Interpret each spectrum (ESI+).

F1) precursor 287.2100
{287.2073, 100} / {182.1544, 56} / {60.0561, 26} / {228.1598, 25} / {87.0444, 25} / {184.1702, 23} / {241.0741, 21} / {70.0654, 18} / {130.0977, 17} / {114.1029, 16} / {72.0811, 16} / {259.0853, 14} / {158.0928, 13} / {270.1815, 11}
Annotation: Ion C13H27N4O3+, likely [M+H]+ of C13H26N4O3; structure open. Elutes at 1.1 min.

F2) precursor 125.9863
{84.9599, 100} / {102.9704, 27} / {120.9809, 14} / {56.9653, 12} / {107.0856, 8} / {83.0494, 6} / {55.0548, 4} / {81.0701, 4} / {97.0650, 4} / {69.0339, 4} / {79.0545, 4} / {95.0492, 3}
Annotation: Probably not a sample metabolite as such: calcium adduct ion, CaC3H4NO2+. Elutes at 1.1 min.

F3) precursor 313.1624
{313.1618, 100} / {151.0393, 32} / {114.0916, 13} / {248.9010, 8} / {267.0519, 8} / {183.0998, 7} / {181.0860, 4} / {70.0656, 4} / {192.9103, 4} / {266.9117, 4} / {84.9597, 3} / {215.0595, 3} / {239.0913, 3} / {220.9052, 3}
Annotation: Low-mass fragments fit 70.0656 C4H8N+. Elutes at 1.1 min.

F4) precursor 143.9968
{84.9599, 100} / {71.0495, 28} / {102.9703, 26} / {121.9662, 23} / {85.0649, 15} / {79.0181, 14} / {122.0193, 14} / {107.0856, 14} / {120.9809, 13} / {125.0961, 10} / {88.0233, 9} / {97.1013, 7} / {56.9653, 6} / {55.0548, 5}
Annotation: Low-mass fragments fit 79.0181 C5H3O+. Elutes at 1.1 min.

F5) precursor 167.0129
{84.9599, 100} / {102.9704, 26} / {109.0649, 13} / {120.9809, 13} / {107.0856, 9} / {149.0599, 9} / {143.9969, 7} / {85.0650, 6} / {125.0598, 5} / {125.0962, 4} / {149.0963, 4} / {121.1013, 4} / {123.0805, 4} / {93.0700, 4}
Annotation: Likely inorganic or metal-containing ion. Elutes at 1.1 min.

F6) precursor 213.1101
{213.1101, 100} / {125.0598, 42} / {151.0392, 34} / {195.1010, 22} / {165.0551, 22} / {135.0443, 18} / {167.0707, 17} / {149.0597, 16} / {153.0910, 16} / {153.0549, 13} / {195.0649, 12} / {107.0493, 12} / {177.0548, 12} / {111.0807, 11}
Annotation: Ion formula probably C9H18NaO4+. This spectrum alone may not be enough to confirm it. Elutes at 1.1 min.

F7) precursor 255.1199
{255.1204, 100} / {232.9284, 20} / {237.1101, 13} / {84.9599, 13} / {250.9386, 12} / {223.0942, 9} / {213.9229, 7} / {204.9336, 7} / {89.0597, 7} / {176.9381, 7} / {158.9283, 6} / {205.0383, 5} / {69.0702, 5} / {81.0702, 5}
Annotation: Mass differences fit H2O to 237.1101, CH4O to 223.0942. Ion formula probably C11H20NaO5+. Elutes at 1.1 min.

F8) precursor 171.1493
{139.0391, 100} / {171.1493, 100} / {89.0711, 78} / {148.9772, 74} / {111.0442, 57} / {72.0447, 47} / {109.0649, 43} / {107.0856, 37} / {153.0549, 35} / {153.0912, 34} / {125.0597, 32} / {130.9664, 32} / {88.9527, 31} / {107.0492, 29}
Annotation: Peaks explained: 107.0856 C8H11+, 89.0711 C3H9N2O+, 72.0447 C3H6NO+. Ion formula probably C9H19N2O+. Elutes at 1.1 min.

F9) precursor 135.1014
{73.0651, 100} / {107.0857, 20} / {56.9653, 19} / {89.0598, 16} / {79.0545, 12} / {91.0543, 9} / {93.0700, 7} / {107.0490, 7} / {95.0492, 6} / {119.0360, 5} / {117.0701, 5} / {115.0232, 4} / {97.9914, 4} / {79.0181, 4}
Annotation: Mass differences fit C2H6O to 89.0598. Ion C6H15O3+, likely [M+H]+ of C6H14O3; structure open. A better scan would help confirm this. Elutes at 1.1 min.
Possible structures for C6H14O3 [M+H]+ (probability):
- 47% 2-(2-Ethoxyethoxy)ethanol, CCOCCOCCO
- 3% 2-(1-ethoxyethoxy)ethanol, CCOC(C)OCCO
- 50% something else

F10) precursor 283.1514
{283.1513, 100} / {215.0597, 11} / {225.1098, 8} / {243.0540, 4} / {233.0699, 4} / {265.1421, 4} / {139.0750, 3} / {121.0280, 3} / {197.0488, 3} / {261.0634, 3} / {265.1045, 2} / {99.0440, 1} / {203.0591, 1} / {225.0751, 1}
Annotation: Mass differences fit H2O to 265.1421. Fragments: 265.1421 C13H22NaO4+, 225.1098 C10H18NaO4+, 139.0750 C8H11O2+, 121.0280 C7H5O2+, 99.0440 C5H7O2+. Ion C13H24NaO5+, likely [M+Na]+ of C13H24O5; structure open. Elutes at 1.1 min.

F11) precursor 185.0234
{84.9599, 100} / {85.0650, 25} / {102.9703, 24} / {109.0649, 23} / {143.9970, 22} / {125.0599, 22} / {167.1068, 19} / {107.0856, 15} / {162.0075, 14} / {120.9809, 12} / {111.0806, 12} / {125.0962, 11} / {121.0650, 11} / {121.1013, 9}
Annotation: Probably not a sample metabolite as such: calcium adduct ion, CaC6H8N3Na+. Elutes at 1.1 min.

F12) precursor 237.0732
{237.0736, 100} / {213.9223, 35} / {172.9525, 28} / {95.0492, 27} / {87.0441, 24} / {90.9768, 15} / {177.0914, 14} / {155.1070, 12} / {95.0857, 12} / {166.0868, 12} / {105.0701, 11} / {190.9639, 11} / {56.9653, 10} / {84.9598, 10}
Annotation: The ion is C10H14NaO5+. A better scan would help confirm this. Elutes at 1.1 min.

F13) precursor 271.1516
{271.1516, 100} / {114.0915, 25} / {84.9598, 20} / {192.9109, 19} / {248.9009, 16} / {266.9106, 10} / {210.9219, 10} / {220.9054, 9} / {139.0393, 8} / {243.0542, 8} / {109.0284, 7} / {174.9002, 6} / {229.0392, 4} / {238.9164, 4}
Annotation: Ion formula probably C12H24NaO5+. A better scan would help confirm this. Elutes at 1.2 min.

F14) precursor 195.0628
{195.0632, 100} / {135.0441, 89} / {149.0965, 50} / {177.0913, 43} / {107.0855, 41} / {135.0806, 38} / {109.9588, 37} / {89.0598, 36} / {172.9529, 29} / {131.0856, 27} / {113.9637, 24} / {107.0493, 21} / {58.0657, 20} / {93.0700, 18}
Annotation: Low-mass fragments fit 93.0700 C7H9+, 89.0598 C4H9O2+, 58.0657 C3H8N+. Elutes at 1.2 min.

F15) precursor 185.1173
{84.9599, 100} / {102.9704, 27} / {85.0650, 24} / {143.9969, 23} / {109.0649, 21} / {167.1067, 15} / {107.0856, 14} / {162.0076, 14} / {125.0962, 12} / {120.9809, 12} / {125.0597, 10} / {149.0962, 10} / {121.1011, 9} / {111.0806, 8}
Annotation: Mass differences fit H2O to 167.1067. Fragments: 167.1067 C10H15O2+, 125.0597 C7H9O2+, 111.0806 C7H11O+, 109.0649 C7H9O+, 107.0856 C8H11+, 85.0650 C5H9O+. Ion C10H17O3+, likely [M+H]+ of C10H16O3; structure open. Much of the strong signal is not assigned to this ion. Elutes at 1.2 min.

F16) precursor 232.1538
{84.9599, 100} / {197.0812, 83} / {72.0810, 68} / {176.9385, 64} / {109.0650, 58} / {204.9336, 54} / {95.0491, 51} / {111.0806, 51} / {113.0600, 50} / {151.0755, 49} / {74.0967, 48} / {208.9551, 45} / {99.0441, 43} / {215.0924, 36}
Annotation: Peaks explained: 151.0755 C9H11O2+, 113.0600 C6H9O2+, 111.0806 C7H11O+, 109.0650 C7H9O+, 99.0441 C5H7O2+, 95.0491 C6H7O+. The ion is C11H22NO4+. Elutes at 1.2 min.

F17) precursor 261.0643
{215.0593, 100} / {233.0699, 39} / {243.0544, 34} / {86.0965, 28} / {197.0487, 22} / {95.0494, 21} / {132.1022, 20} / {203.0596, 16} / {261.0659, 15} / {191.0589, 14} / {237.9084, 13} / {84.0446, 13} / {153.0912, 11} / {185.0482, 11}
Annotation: Likely metal adduct ion. Elutes at 1.2 min.

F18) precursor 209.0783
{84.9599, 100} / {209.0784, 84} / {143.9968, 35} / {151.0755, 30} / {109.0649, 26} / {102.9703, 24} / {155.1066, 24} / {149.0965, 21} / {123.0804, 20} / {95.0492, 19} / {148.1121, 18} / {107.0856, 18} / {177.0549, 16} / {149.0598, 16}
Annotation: Low-mass fragments fit 107.0856 C8H11+. Elutes at 1.2 min.

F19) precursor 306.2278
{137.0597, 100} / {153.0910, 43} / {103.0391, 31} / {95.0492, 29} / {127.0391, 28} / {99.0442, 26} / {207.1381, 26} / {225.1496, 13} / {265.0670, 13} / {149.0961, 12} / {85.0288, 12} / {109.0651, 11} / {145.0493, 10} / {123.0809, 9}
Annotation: Ion formula probably C15H32NO5+. A better scan would help confirm this. Elutes at 1.3 min.

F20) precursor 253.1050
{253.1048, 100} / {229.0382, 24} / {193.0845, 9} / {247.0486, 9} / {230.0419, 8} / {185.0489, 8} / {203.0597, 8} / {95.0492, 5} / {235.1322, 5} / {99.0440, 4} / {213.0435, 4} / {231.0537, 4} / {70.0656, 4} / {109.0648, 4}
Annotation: Mass differences fit C2H4O2 to 193.0845. Low-mass fragments fit 70.0656 C4H8N+. Elutes at 1.3 min.

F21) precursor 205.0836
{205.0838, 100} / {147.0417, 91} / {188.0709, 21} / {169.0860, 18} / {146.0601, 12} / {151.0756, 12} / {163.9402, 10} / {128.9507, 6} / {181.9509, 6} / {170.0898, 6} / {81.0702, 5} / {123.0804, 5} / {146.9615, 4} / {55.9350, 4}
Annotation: Ion formula probably C10H14NaO3+. Elutes at 1.3 min.

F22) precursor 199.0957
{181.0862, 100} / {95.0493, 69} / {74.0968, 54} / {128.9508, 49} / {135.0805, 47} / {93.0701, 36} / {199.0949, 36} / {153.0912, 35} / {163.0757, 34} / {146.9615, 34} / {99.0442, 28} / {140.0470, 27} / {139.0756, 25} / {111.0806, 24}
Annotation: Mass differences fit H2O to 181.0862, 2 H2O to 163.0757, CH2O2 to 153.0912, C2H4O2 to 139.0756. Ion C10H15O4+, likely [M+H]+ of C10H14O4; structure open. A better scan would help confirm this. Elutes at 1.3 min.
Possible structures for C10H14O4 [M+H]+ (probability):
- 21% 1-(2-methyl-5-oxooxolan-2-yl)pentane-1,4-dione, CC(=O)CCC(=O)C1(C)CCC(=O)O1
- 79% something else

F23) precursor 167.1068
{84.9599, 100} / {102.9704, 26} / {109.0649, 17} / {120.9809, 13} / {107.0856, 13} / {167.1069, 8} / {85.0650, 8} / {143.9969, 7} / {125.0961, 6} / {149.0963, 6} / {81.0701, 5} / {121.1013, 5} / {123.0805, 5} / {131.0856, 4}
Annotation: Mass differences fit C2H4O2 to 107.0856. Assigned ions: 109.0649 C7H9O+, 107.0856 C8H11+. Ion C10H15O2+, likely [M+H]+ of C10H14O2; structure open. Much of the strong signal is not assigned to this ion. Elutes at 1.3 min.

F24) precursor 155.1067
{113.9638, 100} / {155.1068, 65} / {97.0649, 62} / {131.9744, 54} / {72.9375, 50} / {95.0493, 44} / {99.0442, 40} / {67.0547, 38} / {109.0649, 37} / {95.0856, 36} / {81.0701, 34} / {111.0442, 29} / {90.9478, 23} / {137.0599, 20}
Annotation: Mass differences fit C2H6O to 109.0649, C4H8 to 99.0442, C2H4O2 to 95.0856. Ion C9H15O2+, likely [M+H]+ of C9H14O2; structure open. Elutes at 1.3 min.

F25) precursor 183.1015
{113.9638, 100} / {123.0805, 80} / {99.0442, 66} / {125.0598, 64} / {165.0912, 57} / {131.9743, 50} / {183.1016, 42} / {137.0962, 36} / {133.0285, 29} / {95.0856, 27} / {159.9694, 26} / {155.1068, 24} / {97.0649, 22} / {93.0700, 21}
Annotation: Mass differences fit H2O to 165.0912, CO to 155.1068, CH2O2 to 137.0962. Ion C10H15O3+, likely [M+H]+ of C10H14O3; structure open. Elutes at 1.3 min.

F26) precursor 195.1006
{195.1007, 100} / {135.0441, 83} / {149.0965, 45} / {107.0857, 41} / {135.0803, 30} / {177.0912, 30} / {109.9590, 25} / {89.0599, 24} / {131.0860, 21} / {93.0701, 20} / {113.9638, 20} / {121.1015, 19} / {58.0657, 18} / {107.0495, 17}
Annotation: Mass differences fit H2O to 177.0912. Ion C11H15O3+, likely [M+H]+ of C11H14O3; structure open. Elutes at 1.3 min.

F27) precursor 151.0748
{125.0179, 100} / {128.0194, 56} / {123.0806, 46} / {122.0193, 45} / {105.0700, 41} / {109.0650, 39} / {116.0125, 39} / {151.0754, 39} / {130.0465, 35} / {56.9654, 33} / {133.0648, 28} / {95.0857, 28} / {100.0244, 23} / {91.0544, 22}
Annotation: Mass differences fit H2O to 133.0648, C2H2O to 109.0650, CH2O2 to 105.0700, C2H4O2 to 91.0544. Peaks explained: 133.0648 C9H9O+, 109.0650 C7H9O+, 105.0700 C8H9+, 95.0857 C7H11+, 91.0544 C7H7+. Ion C9H11O2+, likely [M+H]+ of C9H10O2; structure open. Elutes at 1.3 min.

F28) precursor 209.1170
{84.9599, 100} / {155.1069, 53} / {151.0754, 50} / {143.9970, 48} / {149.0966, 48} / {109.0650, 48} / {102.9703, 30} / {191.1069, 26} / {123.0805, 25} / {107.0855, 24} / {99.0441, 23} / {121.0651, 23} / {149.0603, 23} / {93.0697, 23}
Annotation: Mass differences fit H2O to 191.1069. The ion is C12H17O3+. Elutes at 1.3 min.

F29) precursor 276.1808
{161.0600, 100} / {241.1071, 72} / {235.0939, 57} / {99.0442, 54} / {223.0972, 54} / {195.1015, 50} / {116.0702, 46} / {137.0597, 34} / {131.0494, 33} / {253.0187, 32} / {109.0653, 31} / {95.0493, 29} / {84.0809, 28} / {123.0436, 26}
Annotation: Ion C13H26NO5+, likely [M+H]+ of C13H25NO5; structure open. A better scan would help confirm this. Elutes at 1.4 min.

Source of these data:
Species: Homo sapiens
Acquired on: Q Exactive
Run details: material: nasal cavity; clinical group: healthy; extract: ethanol-water (9:1); method: C18 positive ESI, Q Exactive
Dataset: Amerindians UrbanizationGradient
Accession: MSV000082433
